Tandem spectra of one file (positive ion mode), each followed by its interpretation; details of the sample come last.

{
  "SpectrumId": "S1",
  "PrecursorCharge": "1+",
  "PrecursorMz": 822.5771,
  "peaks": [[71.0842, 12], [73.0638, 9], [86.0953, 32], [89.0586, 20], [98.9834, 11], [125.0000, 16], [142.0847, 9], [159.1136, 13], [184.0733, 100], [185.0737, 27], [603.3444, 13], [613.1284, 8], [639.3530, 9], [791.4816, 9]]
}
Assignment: No formula scored well. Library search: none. Eluted at 1.5 min.

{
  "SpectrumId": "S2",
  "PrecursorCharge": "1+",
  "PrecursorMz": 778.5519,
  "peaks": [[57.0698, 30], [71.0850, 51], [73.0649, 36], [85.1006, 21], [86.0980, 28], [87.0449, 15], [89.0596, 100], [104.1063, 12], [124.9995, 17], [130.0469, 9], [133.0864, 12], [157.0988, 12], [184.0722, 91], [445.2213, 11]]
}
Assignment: Low-mass fragments fit 133.0864 C6H13O3+, 104.1063 C5H14NO+, 89.0596 C4H9O2+, 85.1006 C6H13+, 73.0649 C4H9O+, 71.0850 C5H11+, 57.0698 C4H9+. Often a marker: 89.0596 (polyethylene glycol unit); isomers are possible. No formula scored well. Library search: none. Eluted at 1.5 min.

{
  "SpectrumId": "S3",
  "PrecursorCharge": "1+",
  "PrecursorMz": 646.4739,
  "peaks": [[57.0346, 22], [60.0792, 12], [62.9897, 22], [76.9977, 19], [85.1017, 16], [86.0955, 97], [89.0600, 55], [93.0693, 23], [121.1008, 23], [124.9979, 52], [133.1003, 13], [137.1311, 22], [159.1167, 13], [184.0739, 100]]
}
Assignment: Low-mass fragments fit 159.1167 C12H15+, 133.1003 C10H13+, 121.1008 C9H13+, 93.0693 C7H9+, 89.0600 C4H9O2+, 86.0955 C5H12N+, 85.1017 C6H13+. Often a marker: 89.0600 (polyethylene glycol unit); isomers are possible. No formula scored well. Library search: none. Eluted at 1.4 min.

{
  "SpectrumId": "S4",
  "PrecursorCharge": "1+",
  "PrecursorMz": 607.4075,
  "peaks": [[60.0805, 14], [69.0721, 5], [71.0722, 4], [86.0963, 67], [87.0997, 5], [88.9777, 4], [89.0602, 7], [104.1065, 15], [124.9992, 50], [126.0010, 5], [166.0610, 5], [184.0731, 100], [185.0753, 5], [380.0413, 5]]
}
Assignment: Likely the lipid PC 22:2 (C30H56NO8P, [M+NH4]+). Eluted at 1.5 min.
Peak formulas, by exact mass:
60.0805 = C3H10N+
86.0963 = C5H12N+
104.1065 = C5H14NO+
124.9992 = C2H6O4P+

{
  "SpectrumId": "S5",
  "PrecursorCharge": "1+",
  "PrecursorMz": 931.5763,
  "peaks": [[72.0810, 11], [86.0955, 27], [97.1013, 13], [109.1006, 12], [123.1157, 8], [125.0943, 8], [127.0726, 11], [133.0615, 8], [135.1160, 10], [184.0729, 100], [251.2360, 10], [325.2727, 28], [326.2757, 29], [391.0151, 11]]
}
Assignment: A weak lead: LPE 17:1, C22H44NO7P, [2M+H]+. Another ion of the same compound would help confirm this. Eluted at 1.7 min.
Peak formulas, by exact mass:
72.0810 = C4H10N+
86.0955 = C5H12N+
97.1013 = C7H13+
109.1006 = C8H13+
133.0615 = C4H9N2O3+
135.1160 = C10H15+
251.2360 = C17H31O+
325.2727 = C20H37O3+

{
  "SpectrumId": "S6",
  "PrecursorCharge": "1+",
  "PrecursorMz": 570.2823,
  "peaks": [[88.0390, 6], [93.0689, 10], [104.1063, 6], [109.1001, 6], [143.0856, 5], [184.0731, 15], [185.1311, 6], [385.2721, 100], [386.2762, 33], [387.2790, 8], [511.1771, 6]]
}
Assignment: Composition C28H45NO9P+; not identified further. Eluted at 1.7 min.

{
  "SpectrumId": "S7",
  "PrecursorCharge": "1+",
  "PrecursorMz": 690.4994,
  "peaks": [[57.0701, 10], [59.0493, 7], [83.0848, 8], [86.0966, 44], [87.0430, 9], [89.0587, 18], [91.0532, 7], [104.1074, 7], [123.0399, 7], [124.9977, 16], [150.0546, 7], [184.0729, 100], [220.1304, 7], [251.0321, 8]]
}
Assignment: Low-mass fragments fit 104.1074 C5H14NO+, 86.0966 C5H12N+, 83.0848 C6H11+, 59.0493 C3H7O+, 57.0701 C4H9+. No formula scored well. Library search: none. Eluted at 1.4 min.

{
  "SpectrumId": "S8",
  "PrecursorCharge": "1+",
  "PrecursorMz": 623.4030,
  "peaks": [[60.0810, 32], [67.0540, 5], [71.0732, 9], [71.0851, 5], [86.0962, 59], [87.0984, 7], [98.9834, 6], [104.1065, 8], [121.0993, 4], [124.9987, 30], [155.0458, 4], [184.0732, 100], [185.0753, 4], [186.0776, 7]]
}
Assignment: A weak lead: PC 22:2;O, C30H56NO9P, [M+NH4]+. Eluted at 1.3 min.
Peak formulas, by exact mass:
60.0810 = C3H10N+
67.0540 = C5H7+
71.0851 = C5H11+
86.0962 = C5H12N+
98.9834 = H4O4P+
104.1065 = C5H14NO+
124.9987 = C4HN2O3+

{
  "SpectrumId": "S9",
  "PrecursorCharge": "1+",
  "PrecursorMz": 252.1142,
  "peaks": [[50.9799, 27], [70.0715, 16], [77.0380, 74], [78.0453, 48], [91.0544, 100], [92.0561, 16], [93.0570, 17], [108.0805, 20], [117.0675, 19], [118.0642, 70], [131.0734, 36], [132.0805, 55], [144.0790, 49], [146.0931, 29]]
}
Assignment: Tentative composition C13H19NO2P+. This scan alone may not settle the call. Eluted at 1.6 min.

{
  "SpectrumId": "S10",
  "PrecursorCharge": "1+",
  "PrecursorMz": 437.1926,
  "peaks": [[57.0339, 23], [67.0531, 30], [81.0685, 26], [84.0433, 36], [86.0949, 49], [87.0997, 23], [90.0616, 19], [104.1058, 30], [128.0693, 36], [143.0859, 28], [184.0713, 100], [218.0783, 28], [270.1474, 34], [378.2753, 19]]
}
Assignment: Low-mass fragments fit 143.0859 C11H11+, 57.0339 C3H5O+. No formula scored well. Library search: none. Eluted at 1.3 min.

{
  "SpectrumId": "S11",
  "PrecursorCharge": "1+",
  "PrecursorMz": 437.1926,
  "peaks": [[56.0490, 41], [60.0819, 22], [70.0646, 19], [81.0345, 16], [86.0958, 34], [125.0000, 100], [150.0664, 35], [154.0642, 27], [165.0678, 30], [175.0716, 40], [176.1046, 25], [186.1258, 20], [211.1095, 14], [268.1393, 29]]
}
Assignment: Low-mass fragments fit 86.0958 C5H12N+, 70.0646 C4H8N+, 56.0490 C3H6N+. Often a marker: 86.0958 (leucine or isoleucine immonium), 70.0646 (proline immonium); isomers are possible. No formula scored well. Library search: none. Eluted at 1.4 min.

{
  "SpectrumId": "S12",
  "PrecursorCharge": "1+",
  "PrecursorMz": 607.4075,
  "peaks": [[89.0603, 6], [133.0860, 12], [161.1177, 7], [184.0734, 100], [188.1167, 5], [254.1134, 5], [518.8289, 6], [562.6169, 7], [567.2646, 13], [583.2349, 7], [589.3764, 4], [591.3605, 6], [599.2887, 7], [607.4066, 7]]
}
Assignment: A weak lead: PC 22:2, C30H56NO8P, [M+NH4]+. Eluted at 1.3 min.
Peak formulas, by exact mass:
161.1177 = C8H17O3+
607.4066 = precursor

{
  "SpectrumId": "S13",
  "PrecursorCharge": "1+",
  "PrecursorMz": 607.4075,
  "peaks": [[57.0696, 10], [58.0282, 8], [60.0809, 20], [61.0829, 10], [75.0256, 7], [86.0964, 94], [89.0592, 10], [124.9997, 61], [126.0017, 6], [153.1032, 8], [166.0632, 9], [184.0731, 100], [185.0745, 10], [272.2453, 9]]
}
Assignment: Likely the lipid PC 22:2 (C30H56NO8P, [M+NH4]+). Eluted at 1.4 min.
Peak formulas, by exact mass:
57.0696 = C4H9+
58.0282 = C2H4NO+
60.0809 = C3H10N+
86.0964 = C5H12N+
124.9997 = C2H6O4P+
166.0632 = C5H13NO3P+

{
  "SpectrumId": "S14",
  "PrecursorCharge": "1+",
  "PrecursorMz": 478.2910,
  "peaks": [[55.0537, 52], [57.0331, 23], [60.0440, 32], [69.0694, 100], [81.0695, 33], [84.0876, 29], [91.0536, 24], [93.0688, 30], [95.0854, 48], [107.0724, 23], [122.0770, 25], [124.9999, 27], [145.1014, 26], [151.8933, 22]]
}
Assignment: Low-mass fragments fit 145.1014 C11H13+, 95.0854 C7H11+, 91.0536 C7H7+, 81.0695 C6H9+, 69.0694 C5H9+, 60.0440 C2H6NO+, 57.0331 C3H5O+, 55.0537 C4H7+. Often a marker: 91.0536 (benzyl or tropylium); isomers are possible. No formula scored well. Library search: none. Eluted at 1.5 min.

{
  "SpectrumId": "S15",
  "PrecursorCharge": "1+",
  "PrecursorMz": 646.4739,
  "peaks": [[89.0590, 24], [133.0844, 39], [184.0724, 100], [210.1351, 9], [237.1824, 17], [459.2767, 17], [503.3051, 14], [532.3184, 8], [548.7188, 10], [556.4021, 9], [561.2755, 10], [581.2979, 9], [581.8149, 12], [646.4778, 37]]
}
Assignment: Low-mass fragments fit 89.0590 C4H9O2+. Often a marker: 89.0590 (polyethylene glycol unit); isomers are possible. No formula scored well. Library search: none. Eluted at 1.4 min.

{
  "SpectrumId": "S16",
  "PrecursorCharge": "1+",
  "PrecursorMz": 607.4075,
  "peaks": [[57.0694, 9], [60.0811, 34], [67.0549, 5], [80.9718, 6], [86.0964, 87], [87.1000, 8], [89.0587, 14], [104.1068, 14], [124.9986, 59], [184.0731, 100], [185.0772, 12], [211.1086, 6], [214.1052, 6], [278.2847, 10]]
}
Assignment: Likely the lipid PC 22:2 (C30H56NO8P, [M+NH4]+). Eluted at 1.4 min.
Peak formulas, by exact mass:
57.0694 = C4H9+
60.0811 = C3H10N+
67.0549 = C5H7+
86.0964 = C5H12N+
104.1068 = C5H14NO+
124.9986 = C4HN2O3+
278.2847 = C19H36N+

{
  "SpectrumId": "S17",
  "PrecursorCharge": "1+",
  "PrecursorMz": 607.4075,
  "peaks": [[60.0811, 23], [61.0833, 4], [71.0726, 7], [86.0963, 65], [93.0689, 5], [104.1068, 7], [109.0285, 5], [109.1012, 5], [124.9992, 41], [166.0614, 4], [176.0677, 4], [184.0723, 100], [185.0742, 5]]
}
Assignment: Likely the lipid PC 22:2 (C30H56NO8P, [M+NH4]+). Eluted at 1.5 min.
Peak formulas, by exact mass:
60.0811 = C3H10N+
86.0963 = C5H12N+
93.0689 = C7H9+
104.1068 = C5H14NO+
109.0285 = C6H5O2+
109.1012 = C8H13+
124.9992 = C2H6O4P+

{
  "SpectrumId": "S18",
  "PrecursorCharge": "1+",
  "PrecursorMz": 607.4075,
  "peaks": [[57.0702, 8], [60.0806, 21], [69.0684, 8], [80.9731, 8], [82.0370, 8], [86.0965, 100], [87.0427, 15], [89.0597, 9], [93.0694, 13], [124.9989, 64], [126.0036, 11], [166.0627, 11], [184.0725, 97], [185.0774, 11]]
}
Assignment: Likely the lipid PC 22:2 (C30H56NO8P, [M+NH4]+). Eluted at 1.6 min.
Peak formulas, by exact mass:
57.0702 = C4H9+
60.0806 = C3H10N+
80.9731 = H2O3P+
86.0965 = C5H12N+
93.0694 = C7H9+
166.0627 = C5H13NO3P+

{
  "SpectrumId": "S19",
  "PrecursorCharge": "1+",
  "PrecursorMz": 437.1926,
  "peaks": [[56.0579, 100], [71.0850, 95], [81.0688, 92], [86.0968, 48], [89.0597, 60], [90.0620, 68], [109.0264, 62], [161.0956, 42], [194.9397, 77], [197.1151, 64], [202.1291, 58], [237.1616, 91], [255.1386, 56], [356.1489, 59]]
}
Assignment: Low-mass fragments fit 89.0597 C4H9O2+, 86.0968 C5H12N+, 71.0850 C5H11+. Often a marker: 89.0597 (polyethylene glycol unit); isomers are possible. No formula scored well. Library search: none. Eluted at 1.6 min.

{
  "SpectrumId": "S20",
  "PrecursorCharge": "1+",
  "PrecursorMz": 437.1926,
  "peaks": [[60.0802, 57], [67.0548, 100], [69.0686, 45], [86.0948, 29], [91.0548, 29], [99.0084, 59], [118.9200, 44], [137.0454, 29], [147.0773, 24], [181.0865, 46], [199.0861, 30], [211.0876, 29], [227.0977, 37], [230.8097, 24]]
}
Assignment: Low-mass fragments fit 99.0084 C4H3O3+, 91.0548 C7H7+, 67.0548 C5H7+, 60.0802 C3H10N+. Often a marker: 91.0548 (benzyl or tropylium); isomers are possible. No formula scored well. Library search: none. Eluted at 1.6 min.

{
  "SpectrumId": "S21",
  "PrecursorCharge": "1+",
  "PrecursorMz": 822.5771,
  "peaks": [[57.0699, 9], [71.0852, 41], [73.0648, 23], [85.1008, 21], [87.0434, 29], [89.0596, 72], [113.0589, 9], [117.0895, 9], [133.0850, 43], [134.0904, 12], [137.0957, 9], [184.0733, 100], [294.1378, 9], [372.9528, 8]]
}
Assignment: Low-mass fragments fit 89.0596 C4H9O2+, 87.0434 C4H7O2+, 85.1008 C6H13+, 71.0852 C5H11+, 57.0699 C4H9+. Often a marker: 89.0596 (polyethylene glycol unit); isomers are possible. No formula scored well. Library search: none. Eluted at 1.5 min.

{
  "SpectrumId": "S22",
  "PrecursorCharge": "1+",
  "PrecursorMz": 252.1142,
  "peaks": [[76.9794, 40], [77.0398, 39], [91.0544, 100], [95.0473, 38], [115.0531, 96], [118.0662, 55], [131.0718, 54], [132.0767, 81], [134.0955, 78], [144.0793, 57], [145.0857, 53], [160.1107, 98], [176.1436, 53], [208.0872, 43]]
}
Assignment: Tentative composition C13H19NO2P+. This scan alone may not settle the call. Eluted at 1.6 min.

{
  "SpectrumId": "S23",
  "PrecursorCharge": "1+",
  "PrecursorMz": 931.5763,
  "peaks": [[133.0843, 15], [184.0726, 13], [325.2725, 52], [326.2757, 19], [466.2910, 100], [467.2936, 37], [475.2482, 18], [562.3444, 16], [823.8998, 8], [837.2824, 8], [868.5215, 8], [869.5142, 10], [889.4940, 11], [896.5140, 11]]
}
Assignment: Tentative composition C44H89N2O14P2+. This scan alone may not settle the call. Eluted at 1.7 min.
Peak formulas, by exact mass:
325.2725 = C20H37O3+

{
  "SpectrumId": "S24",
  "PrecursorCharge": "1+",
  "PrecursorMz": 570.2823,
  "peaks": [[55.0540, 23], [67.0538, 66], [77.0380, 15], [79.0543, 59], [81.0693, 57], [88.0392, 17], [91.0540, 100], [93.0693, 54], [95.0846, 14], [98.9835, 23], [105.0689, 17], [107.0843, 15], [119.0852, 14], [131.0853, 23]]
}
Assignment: Likely formula C28H44NO9P ([M+H]+, ion C28H45NO9P+). Eluted at 1.7 min.
Peak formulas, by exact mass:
55.0540 = C4H7+
67.0538 = C5H7+
77.0380 = C6H5+
79.0543 = C6H7+
81.0693 = C6H9+
88.0392 = C3H6NO2+
91.0540 = C7H7+
93.0693 = C7H9+
95.0846 = C7H11+
98.9835 = H4O4P+
105.0689 = C8H9+
119.0852 = C9H11+
131.0853 = C10H11+

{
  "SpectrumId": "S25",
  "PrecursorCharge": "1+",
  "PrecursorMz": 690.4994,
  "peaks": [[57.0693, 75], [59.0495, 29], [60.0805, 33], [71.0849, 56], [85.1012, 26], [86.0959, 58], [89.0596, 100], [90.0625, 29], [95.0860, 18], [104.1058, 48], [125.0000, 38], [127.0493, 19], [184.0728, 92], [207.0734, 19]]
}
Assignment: Low-mass fragments fit 127.0493 C5H7N2O2+, 95.0860 C7H11+, 89.0596 C4H9O2+, 86.0959 C5H12N+, 85.1012 C6H13+, 71.0849 C5H11+, 60.0805 C3H10N+, 59.0495 C3H7O+, 57.0693 C4H9+. Often a marker: 89.0596 (polyethylene glycol unit); isomers are possible. No formula scored well. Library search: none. Eluted at 1.6 min.

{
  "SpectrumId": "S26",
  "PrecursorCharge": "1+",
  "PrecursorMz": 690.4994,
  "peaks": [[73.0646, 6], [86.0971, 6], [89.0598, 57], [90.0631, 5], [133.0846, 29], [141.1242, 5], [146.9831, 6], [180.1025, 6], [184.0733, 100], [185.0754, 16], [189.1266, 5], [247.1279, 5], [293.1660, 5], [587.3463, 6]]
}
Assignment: Low-mass fragments fit 89.0598 C4H9O2+, 86.0971 C5H12N+. Often a marker: 89.0598 (polyethylene glycol unit); isomers are possible. No formula scored well. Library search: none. Eluted at 1.4 min.

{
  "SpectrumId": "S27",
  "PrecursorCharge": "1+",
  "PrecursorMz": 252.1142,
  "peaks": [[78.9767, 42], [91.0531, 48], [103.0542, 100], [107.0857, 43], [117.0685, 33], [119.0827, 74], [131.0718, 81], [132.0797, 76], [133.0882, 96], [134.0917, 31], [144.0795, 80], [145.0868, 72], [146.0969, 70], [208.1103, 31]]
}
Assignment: Tentative composition C13H19NO2P+. This scan alone may not settle the call. Eluted at 1.6 min.

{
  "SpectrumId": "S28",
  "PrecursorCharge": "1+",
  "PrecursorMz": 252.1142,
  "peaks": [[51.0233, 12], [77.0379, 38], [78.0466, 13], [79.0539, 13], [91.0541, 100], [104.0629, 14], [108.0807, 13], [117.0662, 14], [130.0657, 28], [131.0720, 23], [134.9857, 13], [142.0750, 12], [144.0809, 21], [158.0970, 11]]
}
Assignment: Tentative composition C13H19NO2P+. This scan alone may not settle the call. Eluted at 1.6 min.

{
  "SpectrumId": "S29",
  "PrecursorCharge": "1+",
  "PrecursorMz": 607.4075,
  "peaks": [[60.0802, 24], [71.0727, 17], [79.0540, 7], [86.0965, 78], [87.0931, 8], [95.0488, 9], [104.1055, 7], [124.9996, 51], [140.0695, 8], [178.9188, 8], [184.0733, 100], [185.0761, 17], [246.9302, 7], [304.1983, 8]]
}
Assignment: Likely the lipid PC 22:2 (C30H56NO8P, [M+NH4]+). Eluted at 1.5 min.
Peak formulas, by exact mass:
60.0802 = C3H10N+
79.0540 = C6H7+
86.0965 = C5H12N+
95.0488 = C6H7O+
124.9996 = C2H6O4P+
140.0695 = C7H10NO2+

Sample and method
Sample origin: Tunicata
MS platform: 6545 Q-TOF LC/MS
Preparation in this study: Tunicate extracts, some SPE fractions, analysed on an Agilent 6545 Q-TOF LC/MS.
Method: Agilent 6545 Q-TOF LC/MS
Material: tunicate
Title: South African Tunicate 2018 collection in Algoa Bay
